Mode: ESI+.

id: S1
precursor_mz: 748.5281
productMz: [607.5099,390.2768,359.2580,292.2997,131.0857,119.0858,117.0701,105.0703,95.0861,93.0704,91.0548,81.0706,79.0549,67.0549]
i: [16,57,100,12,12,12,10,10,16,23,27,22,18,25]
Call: The ion is C43H75NO7P+. Energy setting: 30.
Peaks:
- 607.5099 C41H67O3+
- 390.2768 C24H38O4+•
- 131.0857 C10H11+
- 119.0858 C9H11+
- 117.0701 C9H9+
- 105.0703 C8H9+
- 95.0861 C7H11+
- 93.0704 C7H9+
- 91.0548 C7H7+
- 81.0706 C6H9+
- 79.0549 C6H7+
- 67.0549 C5H7+

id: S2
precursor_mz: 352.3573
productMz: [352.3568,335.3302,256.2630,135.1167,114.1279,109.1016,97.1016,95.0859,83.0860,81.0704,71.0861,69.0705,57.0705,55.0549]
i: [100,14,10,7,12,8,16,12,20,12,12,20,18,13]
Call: C23H46NO+; most likely C23H45NO as [M+H]+. No structure assigned. Likely class: Fatty Acyls. Energy setting: 30.
Peaks:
- 352.3568 C23H46NO+ (precursor)
- 135.1167 C10H15+
- 114.1279 C7H16N+
- 109.1016 C8H13+
- 97.1016 C7H13+
- 95.0859 C7H11+
- 83.0860 C6H11+
- 81.0704 C6H9+
- 71.0861 C5H11+
- 69.0705 C5H9+
- 57.0705 C4H9+
- 55.0549 C4H7+

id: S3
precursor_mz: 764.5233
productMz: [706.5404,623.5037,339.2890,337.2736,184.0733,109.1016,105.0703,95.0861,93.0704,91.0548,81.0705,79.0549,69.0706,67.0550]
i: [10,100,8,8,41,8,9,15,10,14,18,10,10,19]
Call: The ion is C43H75NO8P+. Energy setting: 30.
Peaks:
- 184.0733 C5H15NO4P+
- 109.1016 C8H13+
- 105.0703 C8H9+
- 95.0861 C7H11+
- 93.0704 C7H9+
- 91.0548 C7H7+
- 81.0705 C6H9+
- 79.0549 C6H7+
- 69.0706 C5H9+
- 67.0550 C5H7+

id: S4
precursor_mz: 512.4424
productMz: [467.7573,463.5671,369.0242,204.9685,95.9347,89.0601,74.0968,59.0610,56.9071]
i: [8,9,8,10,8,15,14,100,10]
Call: Formula candidates: C29H58N3O4+, score 0.38. Small ions: 89.0601 C4H9O2+, 74.0968 C4H12N+, 59.0610 C2H7N2+. Energy setting: 30.

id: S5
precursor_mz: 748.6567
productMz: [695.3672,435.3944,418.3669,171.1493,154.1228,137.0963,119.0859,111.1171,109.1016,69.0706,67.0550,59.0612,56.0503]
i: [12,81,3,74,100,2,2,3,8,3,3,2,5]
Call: Small ions: 154.1228 C9H16NO+, 109.1016 C8H13+. Energy setting: 30.

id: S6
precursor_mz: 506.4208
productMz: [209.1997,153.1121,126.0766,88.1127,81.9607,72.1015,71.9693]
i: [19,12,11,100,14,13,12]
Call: Formula candidates: C31H56NO4+, score 0.35. Small ions: 88.1127 C5H14N+. Energy setting: 30.

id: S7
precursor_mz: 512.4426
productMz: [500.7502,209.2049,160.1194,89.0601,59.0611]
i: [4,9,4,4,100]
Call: Formula candidates: C29H58N3O4+, score 0.45. Small ions: 59.0611 C2H7N2+. Energy setting: 30.

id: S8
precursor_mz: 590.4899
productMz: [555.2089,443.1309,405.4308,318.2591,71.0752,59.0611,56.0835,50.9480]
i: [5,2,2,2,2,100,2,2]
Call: Formula candidates: C35H64N3O4+, score 0.09. Small ions: 59.0611 C2H7N2+. Energy setting: 30.

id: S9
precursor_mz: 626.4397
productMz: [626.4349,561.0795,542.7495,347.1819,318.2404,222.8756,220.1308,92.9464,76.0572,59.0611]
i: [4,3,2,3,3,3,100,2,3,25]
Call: Formula candidates: C31H65NO9P+, score 0.12. Energy setting: 30.

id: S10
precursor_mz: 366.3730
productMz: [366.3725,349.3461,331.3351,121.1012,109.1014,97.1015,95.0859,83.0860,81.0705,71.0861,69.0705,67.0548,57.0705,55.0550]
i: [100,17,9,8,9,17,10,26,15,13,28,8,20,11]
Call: C24H48NO+; most likely C24H47NO as [M+H]+. No structure assigned. Likely class: Fatty Acyls. Energy setting: 30.
Peaks:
- 366.3725 C24H48NO+ (precursor)
- 121.1012 C9H13+
- 109.1014 C8H13+
- 97.1015 C7H13+
- 95.0859 C7H11+
- 83.0860 C6H11+
- 81.0705 C6H9+
- 71.0861 C5H11+
- 69.0705 C5H9+
- 67.0548 C5H7+
- 57.0705 C4H9+
- 55.0550 C4H7+

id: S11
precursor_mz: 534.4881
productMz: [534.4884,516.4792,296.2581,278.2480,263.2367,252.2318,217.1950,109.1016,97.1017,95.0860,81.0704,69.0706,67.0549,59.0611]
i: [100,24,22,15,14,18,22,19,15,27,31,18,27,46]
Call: Mass differences fit H2O to 516.4792. Small ions: 109.1016 C8H13+, 97.1017 C7H13+, 95.0860 C7H11+, 81.0704 C6H9+, 69.0706 C5H9+, 67.0549 C5H7+. Energy setting: 30.

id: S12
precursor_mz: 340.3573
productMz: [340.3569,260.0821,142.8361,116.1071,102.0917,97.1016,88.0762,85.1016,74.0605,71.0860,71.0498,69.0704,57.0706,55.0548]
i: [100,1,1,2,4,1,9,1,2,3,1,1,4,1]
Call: Tentatively Docosanamide, CCCCCCCCCCCCCCCCCCCCCC(N)=O or a related isomer (C22H45NO, [M+H]+). Likely class: Fatty Acyls. Energy setting: 30.
Structure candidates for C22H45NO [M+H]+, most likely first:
- 62% Docosanamide, CCCCCCCCCCCCCCCCCCCCCC(N)=O
- 38% other
Peaks:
- 340.3569 C22H46NO+ (precursor)
- 116.1071 C6H14NO+
- 102.0917 C5H12NO+
- 97.1016 C7H13+
- 88.0762 C4H10NO+
- 85.1016 C6H13+
- 74.0605 C3H8NO+
- 71.0860 C5H11+
- 71.0498 C4H7O+
- 69.0704 C5H9+
- 57.0706 C4H9+
- 55.0548 C4H7+

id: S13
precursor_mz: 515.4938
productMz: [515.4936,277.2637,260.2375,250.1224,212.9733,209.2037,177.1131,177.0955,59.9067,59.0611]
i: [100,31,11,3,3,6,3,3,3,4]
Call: Best ion formula, uncertain: C34H63N2O+. Energy setting: 30.

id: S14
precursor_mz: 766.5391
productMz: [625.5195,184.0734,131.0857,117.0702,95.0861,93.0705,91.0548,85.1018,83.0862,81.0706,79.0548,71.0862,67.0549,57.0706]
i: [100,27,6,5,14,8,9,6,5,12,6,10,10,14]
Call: The ion is C43H77NO8P+. Energy setting: 30.

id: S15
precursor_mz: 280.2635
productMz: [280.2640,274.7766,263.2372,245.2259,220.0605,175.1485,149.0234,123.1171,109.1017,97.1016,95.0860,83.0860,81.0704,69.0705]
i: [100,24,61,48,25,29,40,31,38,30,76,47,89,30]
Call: A weak lead: FA 18:2 amide, C18H33NO, [M+H]+. Energy setting: 30.
Peaks:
- 280.2640 C18H34NO+ (precursor)
- 263.2372 C18H31O+ (NH3 lost)
- 123.1171 C9H15+
- 109.1017 C8H13+
- 97.1016 C7H13+
- 95.0860 C7H11+
- 83.0860 C6H11+
- 81.0704 C6H9+
- 69.0705 C5H9+
